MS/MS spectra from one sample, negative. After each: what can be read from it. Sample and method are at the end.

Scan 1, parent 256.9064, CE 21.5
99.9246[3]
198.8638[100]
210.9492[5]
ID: Reads as inorganic or metal-containing ion. This scan alone may not settle the call. Confidence 0.78. Eluted at 2400 s.

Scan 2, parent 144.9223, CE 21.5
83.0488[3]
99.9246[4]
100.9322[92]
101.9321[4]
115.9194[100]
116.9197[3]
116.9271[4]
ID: Reads as inorganic or metal-containing ion. Confidence 0.80. Eluted at 2398 s.

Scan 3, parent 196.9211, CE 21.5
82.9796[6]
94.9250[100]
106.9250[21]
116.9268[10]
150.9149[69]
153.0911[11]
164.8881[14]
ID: Reads as inorganic or metal-containing ion. Confidence 0.80. Eluted at 2391 s.

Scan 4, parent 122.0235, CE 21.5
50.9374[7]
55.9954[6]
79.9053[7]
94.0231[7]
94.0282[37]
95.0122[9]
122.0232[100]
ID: Precursor loses HCN to 95.0122, CO to 94.0282. Eluted at 2393 s.

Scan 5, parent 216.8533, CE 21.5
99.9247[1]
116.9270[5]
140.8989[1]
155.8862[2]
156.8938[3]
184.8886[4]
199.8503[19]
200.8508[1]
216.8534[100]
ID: Reads as inorganic or metal-containing ion. Confidence 0.80. Eluted at 2400 s.

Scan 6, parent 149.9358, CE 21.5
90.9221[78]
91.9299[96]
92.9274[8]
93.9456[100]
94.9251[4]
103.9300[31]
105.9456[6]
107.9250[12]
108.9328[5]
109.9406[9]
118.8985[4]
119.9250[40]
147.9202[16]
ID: Reads as inorganic or metal-containing ion. Confidence 0.80. Eluted at 2397 s.

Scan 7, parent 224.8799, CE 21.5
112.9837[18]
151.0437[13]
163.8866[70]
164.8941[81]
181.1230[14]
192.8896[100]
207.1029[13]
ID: Reads as inorganic or metal-containing ion. Confidence 0.80. Eluted at 2390 s.

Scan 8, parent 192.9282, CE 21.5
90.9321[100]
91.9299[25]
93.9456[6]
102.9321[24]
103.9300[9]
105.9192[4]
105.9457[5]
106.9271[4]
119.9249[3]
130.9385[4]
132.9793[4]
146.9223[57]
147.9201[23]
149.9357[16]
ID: Reads as inorganic or metal-containing ion. Confidence 0.80. Eluted at 2395 s.

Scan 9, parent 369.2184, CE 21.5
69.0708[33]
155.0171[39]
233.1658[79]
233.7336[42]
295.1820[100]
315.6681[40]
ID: Ion formula probably C22H29N2O3-. This scan alone may not settle the call. Confidence 0.69. Eluted at 2395 s.
Assigned peaks: 295.1820 C19H23N2O-; 233.1658 C14H21N2O-; 69.0708 C5H9-

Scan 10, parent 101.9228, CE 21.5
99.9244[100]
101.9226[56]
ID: Reads as inorganic or metal-containing ion. This scan alone may not settle the call. Confidence 0.78. The spectrum may be mixed. Eluted at 2399 s.

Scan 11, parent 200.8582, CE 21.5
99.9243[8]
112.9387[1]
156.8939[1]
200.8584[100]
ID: Reads as inorganic or metal-containing ion. This scan alone may not settle the call. Confidence 0.78. Eluted at 2398 s.

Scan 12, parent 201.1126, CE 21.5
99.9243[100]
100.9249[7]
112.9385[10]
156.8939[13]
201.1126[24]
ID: Reads as inorganic or metal-containing ion. Confidence 0.80. The spectrum may be mixed. Eluted at 2395 s.

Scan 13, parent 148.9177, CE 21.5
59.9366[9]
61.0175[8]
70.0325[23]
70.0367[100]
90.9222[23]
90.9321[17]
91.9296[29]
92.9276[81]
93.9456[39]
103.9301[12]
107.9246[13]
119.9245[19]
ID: Reads as inorganic or metal-containing ion. Confidence 0.80. Eluted at 2400 s.

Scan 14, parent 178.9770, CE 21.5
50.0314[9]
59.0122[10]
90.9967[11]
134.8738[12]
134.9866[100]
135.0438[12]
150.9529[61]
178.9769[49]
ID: Reads as inorganic or metal-containing ion. Confidence 0.80. Eluted at 2395 s.

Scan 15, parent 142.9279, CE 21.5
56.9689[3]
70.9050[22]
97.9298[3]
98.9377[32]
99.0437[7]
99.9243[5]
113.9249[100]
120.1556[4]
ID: Reads as inorganic or metal-containing ion. Confidence 0.80. Eluted at 2394 s.

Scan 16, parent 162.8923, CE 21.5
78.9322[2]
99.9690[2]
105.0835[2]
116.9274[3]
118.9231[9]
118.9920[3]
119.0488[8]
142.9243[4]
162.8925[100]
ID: Reads as inorganic or metal-containing ion. This scan alone may not settle the call. Confidence 0.78. Eluted at 2393 s.

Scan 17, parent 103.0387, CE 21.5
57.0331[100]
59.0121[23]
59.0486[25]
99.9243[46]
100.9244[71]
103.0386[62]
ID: Precursor loses CH2O2 to 57.0331. The spectrum may be mixed. Eluted at 2399 s.

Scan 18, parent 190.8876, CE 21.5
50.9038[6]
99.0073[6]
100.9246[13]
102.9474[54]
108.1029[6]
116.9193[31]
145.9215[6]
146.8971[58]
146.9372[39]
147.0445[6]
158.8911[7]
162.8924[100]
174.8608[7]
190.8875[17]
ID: Reads as inorganic or metal-containing ion. Confidence 0.80. The spectrum may be mixed. Eluted at 2398 s.

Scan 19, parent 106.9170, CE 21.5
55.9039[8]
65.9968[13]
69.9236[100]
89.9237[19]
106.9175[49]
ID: Reads as inorganic or metal-containing ion. Confidence 0.80. Eluted at 2391 s.

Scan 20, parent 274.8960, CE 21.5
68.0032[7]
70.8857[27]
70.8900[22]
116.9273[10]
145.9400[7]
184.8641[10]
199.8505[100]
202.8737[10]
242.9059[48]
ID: Reads as inorganic or metal-containing ion. Confidence 0.80. Eluted at 2391 s.

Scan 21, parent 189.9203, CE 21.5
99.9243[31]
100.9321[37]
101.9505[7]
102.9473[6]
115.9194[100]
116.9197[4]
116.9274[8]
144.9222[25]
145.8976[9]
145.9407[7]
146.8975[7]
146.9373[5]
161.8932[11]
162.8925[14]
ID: Reads as inorganic or metal-containing ion. Confidence 0.80. Eluted at 2392 s.

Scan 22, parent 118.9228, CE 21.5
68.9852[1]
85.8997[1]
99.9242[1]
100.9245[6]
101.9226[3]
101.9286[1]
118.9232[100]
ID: Reads as inorganic or metal-containing ion. Confidence 0.80. The spectrum may be mixed. Eluted at 2397 s.

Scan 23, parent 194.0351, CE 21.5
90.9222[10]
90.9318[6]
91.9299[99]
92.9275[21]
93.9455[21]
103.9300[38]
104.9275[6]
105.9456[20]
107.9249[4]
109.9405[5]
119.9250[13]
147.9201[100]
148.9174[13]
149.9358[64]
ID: Reads as inorganic or metal-containing ion. Confidence 0.80. The spectrum may be mixed. Eluted at 2399 s.

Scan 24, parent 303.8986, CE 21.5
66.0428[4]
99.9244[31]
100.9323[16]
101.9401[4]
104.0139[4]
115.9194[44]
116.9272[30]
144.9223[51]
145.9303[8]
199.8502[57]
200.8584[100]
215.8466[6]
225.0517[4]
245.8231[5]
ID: Reads as inorganic or metal-containing ion. Confidence 0.80. Eluted at 2399 s.

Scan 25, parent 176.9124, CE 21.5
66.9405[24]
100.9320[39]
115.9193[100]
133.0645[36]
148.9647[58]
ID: Reads as inorganic or metal-containing ion. Confidence 0.65. Eluted at 2400 s.

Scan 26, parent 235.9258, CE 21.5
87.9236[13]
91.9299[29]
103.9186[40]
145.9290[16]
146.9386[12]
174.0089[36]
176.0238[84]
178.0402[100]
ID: Reads as inorganic or metal-containing ion. This scan alone may not settle the call. Confidence 0.78. Eluted at 2391 s.

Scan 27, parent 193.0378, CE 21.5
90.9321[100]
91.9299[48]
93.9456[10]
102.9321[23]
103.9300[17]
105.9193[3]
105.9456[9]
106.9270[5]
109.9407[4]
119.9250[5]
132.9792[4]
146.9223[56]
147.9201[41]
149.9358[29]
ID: Reads as inorganic or metal-containing ion. Confidence 0.80. The spectrum may be mixed. Eluted at 2391 s.

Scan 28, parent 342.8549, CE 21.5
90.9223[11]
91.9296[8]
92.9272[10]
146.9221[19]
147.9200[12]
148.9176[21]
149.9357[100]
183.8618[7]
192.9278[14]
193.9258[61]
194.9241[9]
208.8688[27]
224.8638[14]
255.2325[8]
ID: Reads as inorganic or metal-containing ion. Confidence 0.80. Eluted at 2390 s.

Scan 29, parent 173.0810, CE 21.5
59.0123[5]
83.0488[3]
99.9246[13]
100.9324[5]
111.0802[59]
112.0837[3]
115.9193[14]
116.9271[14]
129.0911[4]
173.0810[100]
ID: Reads as inorganic or metal-containing ion. This scan alone may not settle the call. Confidence 0.78. Eluted at 2400 s.

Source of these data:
Organism or sample type: Solanum lycopersicum
Acquired on: Thermo Q Exactive Plus Orbitrap
Extract: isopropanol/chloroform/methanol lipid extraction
Material: roots
Strain: Moneymaker
Treatment: hypoxia (48 h waterlogging)
Method: C30 reversed phase, negative mode
Dataset: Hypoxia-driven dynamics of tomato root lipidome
